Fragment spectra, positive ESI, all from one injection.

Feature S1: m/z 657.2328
peak_mz 145.059 ab 31
peak_mz 178.988 ab 54
peak_mz 186.068 ab 60
peak_mz 196.934 ab 30
peak_mz 204.170 ab 281
peak_mz 263.258 ab 52
peak_mz 274.051 ab 999
peak_mz 292.038 ab 851
peak_mz 300.210 ab 47
peak_mz 330.128 ab 98
peak_mz 364.019 ab 39
peak_mz 366.108 ab 187
peak_mz 367.252 ab 50
peak_mz 399.187 ab 45
peak_mz 415.279 ab 26
peak_mz 440.281 ab 46
peak_mz 454.102 ab 240 id C12H24NO17+
peak_mz 465.347 ab 33
peak_mz 502.540 ab 64
peak_mz 518.308 ab 46
peak_mz 533.030 ab 26
peak_mz 552.232 ab 31
peak_mz 554.288 ab 79
peak_mz 558.366 ab 49
peak_mz 565.537 ab 28
peak_mz 569.476 ab 62
peak_mz 572.293 ab 58
peak_mz 595.018 ab 39
peak_mz 597.365 ab 102
peak_mz 598.326 ab 26
peak_mz 601.367 ab 34
peak_mz 611.410 ab 92
peak_mz 613.457 ab 48
peak_mz 639.272 ab 64
peak_mz 640.468 ab 37
peak_mz 655.267 ab 51
Interpretation: Likely formula C25H42N2O19 ([M+H-H2O]+, ion C25H41N2O18+). Likely class: Organooxygen compounds. A better scan would help confirm this. Eluted at 38.7 min.
Possible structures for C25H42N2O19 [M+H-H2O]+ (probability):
- 0.26 Adgggg, CC(=O)NC1C(O)CC(OC2C(O)C(CO)OC(OC3C(O)C(CO)OC(O)C3NC(C)=O)C2O)(C(=O)O)OC1C(O)C(O)CO
- 0.06 CC(=O)NC1C(O)CC(OC2C(O)C(CO)OC(OC3C(O)C(O)OC(CO)C3O)C2NC(C)=O)(C(=O)O)OC1C(O)C(O)CO
- 0.05 CC(=O)NC1C(O)CC(OC2C(O)C(CO)OC(OC3C(CO)OC(O)C(O)C3O)C2NC(C)=O)(C(=O)O)OC1C(O)C(O)CO
- 0.04 3-Sialyl-N-acetyllactosamine, CC(=O)NC1OC(CO)C(OC2OC(CO)C(O)C(OC3(C(=O)O)CC(O)C(NC(C)=O)C(C(O)C(O)CO)O3)C2O)C(O)C1O
- 0.04 beta-Galp-(1->3)-[beta-Neup5Ac-(2->6)]-GalpNAc, CC(=O)NC1C(O)CC(OCC2OC(O)C(NC(C)=O)C(OC3OC(CO)C(O)C(O)C3O)C2O)(C(=O)O)OC1C(O)C(O)CO
- 0.55 none of these

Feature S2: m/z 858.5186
peak_mz 207.906 ab 76
peak_mz 402.249 ab 20
peak_mz 500.205 ab 12
peak_mz 509.266 ab 23
peak_mz 651.622 ab 135
peak_mz 662.458 ab 11
peak_mz 671.524 ab 32
peak_mz 672.548 ab 59 id C42H75NO3P+
peak_mz 673.498 ab 999
peak_mz 674.492 ab 27
peak_mz 675.667 ab 11
peak_mz 691.638 ab 18
peak_mz 760.563 ab 94
peak_mz 771.451 ab 410
peak_mz 773.619 ab 14
peak_mz 798.725 ab 34
peak_mz 799.751 ab 15
peak_mz 840.512 ab 82 id C46H76NNaO9P+
Interpretation: Likely formula C46H78NO10P ([M+Na]+, ion C46H78NNaO10P+). A better scan would help confirm this. Eluted at 38.4 min.

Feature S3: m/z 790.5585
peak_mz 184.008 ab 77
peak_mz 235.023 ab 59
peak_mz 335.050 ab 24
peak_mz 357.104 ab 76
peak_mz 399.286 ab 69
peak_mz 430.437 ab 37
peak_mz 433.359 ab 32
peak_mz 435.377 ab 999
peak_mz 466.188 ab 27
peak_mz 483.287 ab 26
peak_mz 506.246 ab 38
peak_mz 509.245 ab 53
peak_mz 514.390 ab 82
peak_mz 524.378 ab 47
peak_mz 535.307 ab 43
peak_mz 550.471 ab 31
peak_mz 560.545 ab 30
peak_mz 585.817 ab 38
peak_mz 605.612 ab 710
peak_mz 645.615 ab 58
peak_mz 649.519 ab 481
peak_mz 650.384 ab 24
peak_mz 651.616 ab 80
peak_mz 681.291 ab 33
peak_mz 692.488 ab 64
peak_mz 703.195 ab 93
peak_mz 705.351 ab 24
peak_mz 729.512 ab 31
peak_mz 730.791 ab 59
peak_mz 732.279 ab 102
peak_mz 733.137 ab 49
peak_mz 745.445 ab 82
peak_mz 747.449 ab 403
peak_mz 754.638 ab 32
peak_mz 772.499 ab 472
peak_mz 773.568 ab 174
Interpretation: Ion formula probably C42H81NO10P+. A better scan would help confirm this. Eluted at 39.4 min.

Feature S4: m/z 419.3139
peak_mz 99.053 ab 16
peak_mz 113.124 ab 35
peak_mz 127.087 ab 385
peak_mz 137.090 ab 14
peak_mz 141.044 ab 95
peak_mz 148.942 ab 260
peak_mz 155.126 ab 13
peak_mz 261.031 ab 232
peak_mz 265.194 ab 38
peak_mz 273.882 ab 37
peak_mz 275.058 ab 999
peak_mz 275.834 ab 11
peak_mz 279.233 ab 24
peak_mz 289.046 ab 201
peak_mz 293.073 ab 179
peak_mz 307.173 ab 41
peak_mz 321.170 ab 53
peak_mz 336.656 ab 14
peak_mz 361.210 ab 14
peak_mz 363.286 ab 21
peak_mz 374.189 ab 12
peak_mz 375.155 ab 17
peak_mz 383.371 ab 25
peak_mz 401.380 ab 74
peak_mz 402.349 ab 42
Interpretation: Composition C26H43O4+; not identified further. A better scan would help confirm this. Much of the strong signal is not assigned to this ion. Eluted at 39.0 min.

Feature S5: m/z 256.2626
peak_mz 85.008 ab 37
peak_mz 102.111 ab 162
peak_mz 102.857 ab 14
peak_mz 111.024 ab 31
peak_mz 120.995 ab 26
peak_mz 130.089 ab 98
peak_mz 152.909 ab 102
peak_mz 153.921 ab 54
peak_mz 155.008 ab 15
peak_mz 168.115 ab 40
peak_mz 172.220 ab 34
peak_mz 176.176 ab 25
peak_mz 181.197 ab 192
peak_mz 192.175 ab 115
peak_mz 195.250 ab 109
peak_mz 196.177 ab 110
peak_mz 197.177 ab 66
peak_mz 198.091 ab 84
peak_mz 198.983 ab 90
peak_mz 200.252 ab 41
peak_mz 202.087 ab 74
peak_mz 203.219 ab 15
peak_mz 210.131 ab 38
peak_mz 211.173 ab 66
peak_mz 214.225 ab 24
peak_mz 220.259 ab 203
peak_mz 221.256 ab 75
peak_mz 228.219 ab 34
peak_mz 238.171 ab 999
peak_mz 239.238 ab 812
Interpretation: Ion formula probably C16H34NO+. Much of the strong signal is not assigned to this ion. Eluted at 38.9 min.

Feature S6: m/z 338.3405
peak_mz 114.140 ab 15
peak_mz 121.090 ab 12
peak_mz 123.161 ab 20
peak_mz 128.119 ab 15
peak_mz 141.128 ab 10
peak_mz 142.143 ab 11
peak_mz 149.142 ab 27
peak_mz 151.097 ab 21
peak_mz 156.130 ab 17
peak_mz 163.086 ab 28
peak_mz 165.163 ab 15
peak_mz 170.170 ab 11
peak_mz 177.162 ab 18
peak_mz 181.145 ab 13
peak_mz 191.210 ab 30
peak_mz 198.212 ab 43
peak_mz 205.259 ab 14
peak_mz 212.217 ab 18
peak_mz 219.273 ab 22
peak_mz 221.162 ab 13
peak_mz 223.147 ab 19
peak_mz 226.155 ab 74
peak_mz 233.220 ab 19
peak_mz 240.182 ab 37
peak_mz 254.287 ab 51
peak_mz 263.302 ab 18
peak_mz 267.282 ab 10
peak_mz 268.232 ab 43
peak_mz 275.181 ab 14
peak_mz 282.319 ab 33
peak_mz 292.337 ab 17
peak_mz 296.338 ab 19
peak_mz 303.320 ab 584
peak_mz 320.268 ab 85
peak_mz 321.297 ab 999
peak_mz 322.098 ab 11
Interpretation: Composition C22H44NO+; not identified further. A better scan would help confirm this. Much of the strong signal is not assigned to this ion. Eluted at 38.5 min.

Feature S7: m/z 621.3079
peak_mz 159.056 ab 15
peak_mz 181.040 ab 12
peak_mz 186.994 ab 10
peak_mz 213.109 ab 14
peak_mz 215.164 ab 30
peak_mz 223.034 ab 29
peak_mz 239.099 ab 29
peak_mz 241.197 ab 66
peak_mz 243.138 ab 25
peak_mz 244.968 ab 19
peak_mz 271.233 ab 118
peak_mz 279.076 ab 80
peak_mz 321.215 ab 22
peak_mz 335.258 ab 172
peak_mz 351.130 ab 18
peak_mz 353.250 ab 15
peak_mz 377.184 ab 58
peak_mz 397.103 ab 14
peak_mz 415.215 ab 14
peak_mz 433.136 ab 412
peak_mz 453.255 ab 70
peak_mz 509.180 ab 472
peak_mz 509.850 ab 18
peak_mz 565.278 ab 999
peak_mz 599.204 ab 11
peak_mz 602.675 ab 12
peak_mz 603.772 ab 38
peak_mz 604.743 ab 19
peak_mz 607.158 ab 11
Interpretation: Composition C33H51O7P2+; not identified further. A better scan would help confirm this. Eluted at 39.0 min.

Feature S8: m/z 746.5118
peak_mz 91.054 ab 208 id C7H7+
peak_mz 93.070 ab 234 id C7H9+
peak_mz 95.085 ab 215 id C7H11+
peak_mz 105.070 ab 243 id C8H9+
peak_mz 107.085 ab 186 id C8H11+
peak_mz 117.070 ab 225 id C9H9+
peak_mz 119.085 ab 262 id C9H11+
peak_mz 121.101 ab 138 id C9H13+
peak_mz 129.054 ab 179 id C6H9O3+
peak_mz 129.070 ab 143 id C10H9+
peak_mz 131.085 ab 280 id C10H11+
peak_mz 133.101 ab 212 id C10H13+
peak_mz 135.117 ab 83 id C10H15+
peak_mz 143.085 ab 157 id C11H11+
peak_mz 145.101 ab 187 id C11H13+
peak_mz 147.117 ab 98 id C11H15+
peak_mz 155.085 ab 80 id C12H11+
peak_mz 157.101 ab 154 id C12H13+
peak_mz 159.117 ab 138 id C12H15+
peak_mz 161.132 ab 74 id C12H17+
peak_mz 169.101 ab 126 id C13H13+
peak_mz 171.116 ab 160 id C13H15+
peak_mz 173.132 ab 106 id C13H17+
peak_mz 183.117 ab 99 id C14H15+
peak_mz 184.073 ab 135 id C5H15NO4P+
peak_mz 185.132 ab 97 id C14H17+
peak_mz 197.132 ab 89 id C15H17+
peak_mz 199.148 ab 95 id C15H19+
peak_mz 211.148 ab 73 id C16H19+
peak_mz 266.284 ab 406 id C18H36N+
peak_mz 267.210 ab 112 id C20H27+
peak_mz 279.268 ab 117 id C19H35O+
peak_mz 364.260 ab 532 id C18H39NO4P+
peak_mz 383.258 ab 999 id C25H35O3+
peak_mz 605.494 ab 159 id C41H65O3+
peak_mz 746.508 ab 79 id C43H73NO7P+ (precursor)
Interpretation: Ion formula probably C43H73NO7P+. Eluted at 38.5 min.

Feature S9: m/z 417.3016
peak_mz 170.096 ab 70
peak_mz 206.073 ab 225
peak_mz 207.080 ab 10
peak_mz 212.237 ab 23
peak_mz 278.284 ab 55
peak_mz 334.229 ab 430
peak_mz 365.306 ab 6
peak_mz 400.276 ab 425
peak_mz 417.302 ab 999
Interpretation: Losses from the precursor: NH3 to 400.276. Low-mass fragments fit 170.096 C12H12N+. Ranked ion formulas (unconfirmed): C26H42ClN2+ (score 0.49, explains 100%). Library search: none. Eluted at 38.2 min.

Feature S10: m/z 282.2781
peak_mz 95.085 ab 107 id C7H11+
peak_mz 97.065 ab 40 id C6H9O+
peak_mz 97.101 ab 161 id C7H13+
peak_mz 100.076 ab 71 id C5H10NO+
peak_mz 107.085 ab 36 id C8H11+
peak_mz 109.101 ab 87 id C8H13+
peak_mz 111.080 ab 59 id C7H11O+
peak_mz 111.117 ab 118 id C8H15+
peak_mz 114.091 ab 125 id C6H12NO+
peak_mz 121.101 ab 90 id C9H13+
peak_mz 123.117 ab 53 id C9H15+
peak_mz 125.096 ab 53 id C8H13O+
peak_mz 125.132 ab 34 id C9H17+
peak_mz 128.107 ab 95 id C7H14NO+
peak_mz 135.117 ab 134 id C10H15+
peak_mz 137.132 ab 37 id C10H17+
peak_mz 139.111 ab 50 id C9H15O+
peak_mz 142.122 ab 64 id C8H16NO+
peak_mz 149.132 ab 120 id C11H17+
peak_mz 151.148 ab 30 id C11H19+
peak_mz 153.127 ab 38 id C10H17O+
peak_mz 156.138 ab 53 id C9H18NO+
peak_mz 163.148 ab 79
peak_mz 165.164 ab 29 id C12H21+
peak_mz 167.143 ab 29 id C11H19O+
peak_mz 170.154 ab 41 id C10H20NO+
peak_mz 177.163 ab 59
peak_mz 181.158 ab 21 id C12H21O+
peak_mz 184.169 ab 39 id C11H22NO+
peak_mz 191.179 ab 45
peak_mz 198.185 ab 35 id C12H24NO+
peak_mz 212.201 ab 35 id C13H26NO+
peak_mz 226.216 ab 31 id C14H28NO+
peak_mz 247.242 ab 396 id C18H31+
peak_mz 265.252 ab 347 id C18H33O+
peak_mz 282.279 ab 999 id C18H36NO+ (precursor)
Interpretation: Tentatively the lipid FA 18:1 amide (C18H35NO, [M+H]+). Eluted at 38.9 min.

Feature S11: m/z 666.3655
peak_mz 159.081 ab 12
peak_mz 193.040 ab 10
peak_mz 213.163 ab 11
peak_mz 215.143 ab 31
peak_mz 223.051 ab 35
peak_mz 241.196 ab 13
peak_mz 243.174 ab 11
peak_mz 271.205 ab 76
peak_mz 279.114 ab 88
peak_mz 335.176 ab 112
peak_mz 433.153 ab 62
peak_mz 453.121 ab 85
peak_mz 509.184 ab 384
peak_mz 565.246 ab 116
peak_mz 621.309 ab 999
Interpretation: Losses from the precursor: C2H7N to 621.309. Ranked ion formulas (unconfirmed): C35H58NO7P2+ (score 0.37, explains 100%). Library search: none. Eluted at 38.8 min.

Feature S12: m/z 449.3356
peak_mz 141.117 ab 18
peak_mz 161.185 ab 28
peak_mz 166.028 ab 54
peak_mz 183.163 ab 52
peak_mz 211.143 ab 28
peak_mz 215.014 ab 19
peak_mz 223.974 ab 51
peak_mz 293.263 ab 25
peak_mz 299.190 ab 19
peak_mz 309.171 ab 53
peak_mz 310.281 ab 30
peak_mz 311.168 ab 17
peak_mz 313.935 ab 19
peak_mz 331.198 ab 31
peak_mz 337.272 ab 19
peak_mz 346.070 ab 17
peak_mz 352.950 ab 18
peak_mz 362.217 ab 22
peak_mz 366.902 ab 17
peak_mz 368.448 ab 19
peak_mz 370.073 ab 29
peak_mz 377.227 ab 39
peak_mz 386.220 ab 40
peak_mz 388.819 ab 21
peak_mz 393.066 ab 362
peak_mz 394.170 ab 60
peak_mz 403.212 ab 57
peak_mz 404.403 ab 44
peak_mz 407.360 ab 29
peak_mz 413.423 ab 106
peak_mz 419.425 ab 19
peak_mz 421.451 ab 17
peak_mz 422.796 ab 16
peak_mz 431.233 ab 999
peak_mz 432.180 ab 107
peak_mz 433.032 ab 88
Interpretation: Ion formula probably C26H45N2O4+. A better scan would help confirm this. Much of the strong signal is not assigned to this ion. Eluted at 38.2 min.

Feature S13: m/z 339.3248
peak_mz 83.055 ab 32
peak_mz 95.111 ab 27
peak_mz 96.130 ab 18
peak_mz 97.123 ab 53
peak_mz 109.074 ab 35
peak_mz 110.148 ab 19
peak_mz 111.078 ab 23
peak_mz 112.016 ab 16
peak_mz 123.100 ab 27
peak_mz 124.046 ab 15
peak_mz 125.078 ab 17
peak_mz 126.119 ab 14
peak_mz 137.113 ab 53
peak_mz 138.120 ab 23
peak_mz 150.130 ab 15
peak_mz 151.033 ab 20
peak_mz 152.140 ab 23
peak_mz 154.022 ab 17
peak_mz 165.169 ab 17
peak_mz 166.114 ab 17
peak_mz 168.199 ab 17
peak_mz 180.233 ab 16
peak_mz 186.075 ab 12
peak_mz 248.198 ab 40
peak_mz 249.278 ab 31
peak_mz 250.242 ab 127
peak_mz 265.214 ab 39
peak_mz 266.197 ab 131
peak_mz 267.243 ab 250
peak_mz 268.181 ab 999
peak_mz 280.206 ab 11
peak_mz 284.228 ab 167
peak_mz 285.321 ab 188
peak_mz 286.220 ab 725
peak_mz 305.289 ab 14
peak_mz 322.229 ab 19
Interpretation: Composition C22H43O2+; not identified further. A better scan would help confirm this. Much of the strong signal is not assigned to this ion. Eluted at 39.2 min.

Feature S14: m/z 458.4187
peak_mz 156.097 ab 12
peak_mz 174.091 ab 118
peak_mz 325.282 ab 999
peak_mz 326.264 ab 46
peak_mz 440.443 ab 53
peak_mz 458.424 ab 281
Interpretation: Composition C27H56NO4+; not identified further. A better scan would help confirm this. Much of the strong signal is not assigned to this ion. Eluted at 39.1 min.

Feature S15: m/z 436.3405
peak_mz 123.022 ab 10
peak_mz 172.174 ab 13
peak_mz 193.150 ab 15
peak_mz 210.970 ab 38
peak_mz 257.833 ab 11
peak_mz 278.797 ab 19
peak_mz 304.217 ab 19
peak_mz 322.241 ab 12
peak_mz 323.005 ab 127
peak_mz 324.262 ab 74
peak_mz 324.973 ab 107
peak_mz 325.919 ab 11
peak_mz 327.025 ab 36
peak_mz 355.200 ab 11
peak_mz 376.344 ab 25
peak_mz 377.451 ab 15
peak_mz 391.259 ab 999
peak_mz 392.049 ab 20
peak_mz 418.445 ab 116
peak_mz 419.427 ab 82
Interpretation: Ion formula probably C26H46NO4+. A better scan would help confirm this. Much of the strong signal is not assigned to this ion. Eluted at 39.1 min.

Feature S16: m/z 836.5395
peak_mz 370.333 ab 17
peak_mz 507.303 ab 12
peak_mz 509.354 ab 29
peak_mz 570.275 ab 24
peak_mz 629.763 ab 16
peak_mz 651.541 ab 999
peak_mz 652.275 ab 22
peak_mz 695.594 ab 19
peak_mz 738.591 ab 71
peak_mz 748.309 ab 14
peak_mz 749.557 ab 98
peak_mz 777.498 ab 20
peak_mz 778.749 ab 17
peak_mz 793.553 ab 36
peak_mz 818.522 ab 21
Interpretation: Ion formula probably C46H79NO10P+. Eluted at 38.9 min.

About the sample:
Organism: Mus musculus
MS platform: LTQ Orbitrap Velos
Strain: C57BL/6J
Material: brain cortex
Extract: MPLEx chloroform/methanol, lipid phase
Treatment: wild-type West Nile virus
Method: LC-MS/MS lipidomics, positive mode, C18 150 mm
Time: 1 days
Project: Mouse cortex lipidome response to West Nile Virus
